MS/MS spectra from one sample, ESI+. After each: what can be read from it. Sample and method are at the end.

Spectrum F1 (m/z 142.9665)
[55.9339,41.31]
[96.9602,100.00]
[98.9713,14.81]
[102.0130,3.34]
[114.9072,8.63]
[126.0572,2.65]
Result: [M+H]+ of C3H4Cl2O2; a weak lead is Dalapon, CC(Cl)(Cl)C(=O)O or something close to it. Likely class: Carboxylic acids and derivatives. Estimated probability 0.57. Retention time: 13.8 min.
Structure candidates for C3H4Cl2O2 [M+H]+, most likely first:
  0.28 Dalapon, CC(Cl)(Cl)C(=O)O
  0.72 none of these
Peak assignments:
  96.9602 = C2H3Cl2+ (loss of CH2O2)

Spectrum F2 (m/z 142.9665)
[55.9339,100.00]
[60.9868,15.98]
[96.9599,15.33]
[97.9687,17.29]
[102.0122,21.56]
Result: Best ion formula, uncertain: C3H5Cl2O2+. Much of the strong signal is not assigned to this ion. Retention time: 13.8 min.

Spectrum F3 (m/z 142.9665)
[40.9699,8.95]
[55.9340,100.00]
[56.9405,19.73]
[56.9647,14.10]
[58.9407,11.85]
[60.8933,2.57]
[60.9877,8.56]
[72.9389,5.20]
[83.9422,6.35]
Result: Best ion formula, uncertain: C3H5Cl2O2+. A better scan would help confirm this. Much of the strong signal is not assigned to this ion. Retention time: 13.8 min.

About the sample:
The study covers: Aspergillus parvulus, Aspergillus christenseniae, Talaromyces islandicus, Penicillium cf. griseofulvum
Mass spectrometer: 6545 Q-TOF LC/MS
Dataset: Production of fungal quinones - problems and prospects MS data
Tags: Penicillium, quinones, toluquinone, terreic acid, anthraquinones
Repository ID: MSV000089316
